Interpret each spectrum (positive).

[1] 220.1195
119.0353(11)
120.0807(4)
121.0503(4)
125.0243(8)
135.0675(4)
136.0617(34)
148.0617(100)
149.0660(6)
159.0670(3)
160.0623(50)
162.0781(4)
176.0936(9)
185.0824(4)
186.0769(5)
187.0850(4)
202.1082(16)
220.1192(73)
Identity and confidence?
Tentatively Zeatin, CC(=CCNc1nc[nH]c2ncnc1-2)CO (C10H13N5O, [M+H]+). Likely class: Imidazopyrimidines. (p = 0.52). It comes off at 20 s.
Possible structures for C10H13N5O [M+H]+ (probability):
Zeatin, CC(=CCNc1nc[nH]c2ncnc1-2)CO 0.52
CC1(C)OC1CNc1ncnc2nc[nH]c12 (in silico) 0.07
3-ethyl-1-(7H-purin-6-yl)azetidin-3-ol, CCC1(O)CN(c2ncnc3nc[nH]c23)C1 0.04
not listed 0.37

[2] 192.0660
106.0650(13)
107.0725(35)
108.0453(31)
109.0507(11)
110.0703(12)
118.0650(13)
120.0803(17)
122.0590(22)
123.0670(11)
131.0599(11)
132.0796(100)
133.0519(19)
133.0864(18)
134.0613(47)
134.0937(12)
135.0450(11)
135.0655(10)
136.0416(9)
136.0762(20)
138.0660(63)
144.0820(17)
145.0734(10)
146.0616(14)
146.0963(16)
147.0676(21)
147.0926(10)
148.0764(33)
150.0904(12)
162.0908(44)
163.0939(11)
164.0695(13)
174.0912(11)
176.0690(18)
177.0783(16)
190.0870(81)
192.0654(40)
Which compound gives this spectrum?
Tentative composition C10H10NO3+. This spectrum alone may not be enough to confirm it. It comes off at 27 s.

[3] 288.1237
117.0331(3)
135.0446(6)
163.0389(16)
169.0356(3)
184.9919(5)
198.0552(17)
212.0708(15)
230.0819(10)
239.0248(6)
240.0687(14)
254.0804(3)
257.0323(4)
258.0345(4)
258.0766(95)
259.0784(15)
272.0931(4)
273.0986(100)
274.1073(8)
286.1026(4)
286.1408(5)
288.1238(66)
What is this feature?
Likely formula C16H17NO4 ([M+H]+, ion C16H18NO4+). (p = 0.93). It comes off at 93 s.
Possible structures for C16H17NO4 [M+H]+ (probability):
1,2,7,8-tetramethoxy-9H-carbazole, COc1ccc2c([nH]c3c(OC)c(OC)ccc32)c1OC 0.09
1,5,6,7-tetramethoxy-9H-carbazole, COc1cc2[nH]c3c(OC)cccc3c2c(OC)c1OC 0.07
1,2,3,4-tetramethoxy-9H-carbazole, COc1c(OC)c(OC)c2c([nH]c3ccccc32)c1OC 0.07
1,2,3,8-tetramethoxy-9H-carbazole, COc1cc2c([nH]c3c(OC)cccc32)c(OC)c1OC 0.05
1,2,4,8-tetramethoxy-9H-carbazole, COc1cc(OC)c2c([nH]c3c(OC)cccc32)c1OC 0.05
not listed 0.67

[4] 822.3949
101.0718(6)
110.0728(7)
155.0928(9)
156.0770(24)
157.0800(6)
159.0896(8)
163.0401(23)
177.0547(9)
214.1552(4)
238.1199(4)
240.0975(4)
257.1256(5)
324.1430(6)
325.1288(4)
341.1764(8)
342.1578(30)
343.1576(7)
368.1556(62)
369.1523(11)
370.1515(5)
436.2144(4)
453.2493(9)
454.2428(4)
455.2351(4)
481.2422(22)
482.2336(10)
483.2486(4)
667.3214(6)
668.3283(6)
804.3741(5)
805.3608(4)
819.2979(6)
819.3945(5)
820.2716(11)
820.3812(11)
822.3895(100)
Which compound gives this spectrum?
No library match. No confident formula. Fragments with one fitting formula: 156.0770 C6H10N3O2+, 155.0928 C6H11N4O+. It comes off at 222 s.

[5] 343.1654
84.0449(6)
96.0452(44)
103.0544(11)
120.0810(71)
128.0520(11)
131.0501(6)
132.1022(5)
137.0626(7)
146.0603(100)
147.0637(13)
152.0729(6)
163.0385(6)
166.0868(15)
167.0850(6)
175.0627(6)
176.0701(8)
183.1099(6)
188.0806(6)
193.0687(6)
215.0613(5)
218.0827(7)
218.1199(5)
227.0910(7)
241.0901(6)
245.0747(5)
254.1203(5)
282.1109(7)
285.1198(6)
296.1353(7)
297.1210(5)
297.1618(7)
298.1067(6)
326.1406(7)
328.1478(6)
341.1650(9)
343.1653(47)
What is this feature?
Likely formula C19H22N2O4 ([M+H]+, ion C19H23N2O4+). (p = 0.81). It comes off at 247 s.

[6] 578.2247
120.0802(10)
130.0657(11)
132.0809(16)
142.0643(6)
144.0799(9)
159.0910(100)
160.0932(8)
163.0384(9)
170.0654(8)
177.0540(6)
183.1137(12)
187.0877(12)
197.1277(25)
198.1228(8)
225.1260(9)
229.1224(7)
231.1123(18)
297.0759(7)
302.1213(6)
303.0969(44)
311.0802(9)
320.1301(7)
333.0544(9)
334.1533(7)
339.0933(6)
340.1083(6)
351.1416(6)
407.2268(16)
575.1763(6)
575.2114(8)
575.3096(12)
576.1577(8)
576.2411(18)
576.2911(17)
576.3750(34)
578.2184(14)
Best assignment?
Likely formula C29H31N5O8 ([M+H]+, ion C29H32N5O8+). Likely class: Polypeptides. (p = 0.90). It comes off at 260 s.
Possible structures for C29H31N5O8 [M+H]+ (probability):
O=C(O)CC(NC(=O)C(Cc1c[nH]c2ccccc12)NC(=O)C(Cc1ccccc1)NC(=O)C1CCC(=O)N1)C(=O)O (in silico) 0.12
not listed 0.88

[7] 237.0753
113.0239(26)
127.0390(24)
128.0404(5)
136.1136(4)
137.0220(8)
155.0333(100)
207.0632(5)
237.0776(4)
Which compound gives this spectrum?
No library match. No confident formula. Fragments with one fitting formula: 127.0390 C6H7O3+, 113.0239 C5H5O3+. It comes off at 296 s.

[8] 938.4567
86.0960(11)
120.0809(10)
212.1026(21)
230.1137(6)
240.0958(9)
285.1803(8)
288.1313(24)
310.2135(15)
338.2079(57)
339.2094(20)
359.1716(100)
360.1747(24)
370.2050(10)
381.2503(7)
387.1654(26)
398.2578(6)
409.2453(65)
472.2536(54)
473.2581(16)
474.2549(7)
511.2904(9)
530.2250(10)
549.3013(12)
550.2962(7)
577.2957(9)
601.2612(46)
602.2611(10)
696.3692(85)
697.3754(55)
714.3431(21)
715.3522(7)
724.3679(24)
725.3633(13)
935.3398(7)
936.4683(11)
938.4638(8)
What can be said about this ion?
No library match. No confident formula. Fragments with one fitting formula: 120.0809 C8H10N+, 86.0960 C5H12N+. It comes off at 317 s.

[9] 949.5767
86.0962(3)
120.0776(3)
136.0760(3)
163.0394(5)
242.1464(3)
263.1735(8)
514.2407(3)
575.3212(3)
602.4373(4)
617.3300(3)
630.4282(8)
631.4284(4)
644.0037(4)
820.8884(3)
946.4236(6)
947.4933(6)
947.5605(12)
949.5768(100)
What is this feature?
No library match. No confident formula. Fragments with one fitting formula: 136.0760 C8H10NO+, 86.0962 C5H12N+. Commonly read as 136.0760 (tyrosine immonium), 86.0962 (leucine or isoleucine immonium), though other structures fit. It comes off at 325 s.

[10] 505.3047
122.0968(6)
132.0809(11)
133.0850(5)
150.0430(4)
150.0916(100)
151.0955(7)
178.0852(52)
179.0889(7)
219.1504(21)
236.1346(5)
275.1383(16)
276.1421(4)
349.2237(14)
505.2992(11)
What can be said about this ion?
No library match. No confident formula. Fragments with one fitting formula: 150.0916 C9H12NO+, 132.0809 C9H10N+, 122.0968 C8H12N+. It comes off at 344 s.

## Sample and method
Source given for the study: food metagenome
Acquired on: maXis
Method: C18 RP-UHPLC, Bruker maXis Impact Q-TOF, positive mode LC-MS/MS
Extract: ethanol
Material: food and beverage
Study: Global Foodomics dataset 3500
Keywords: food
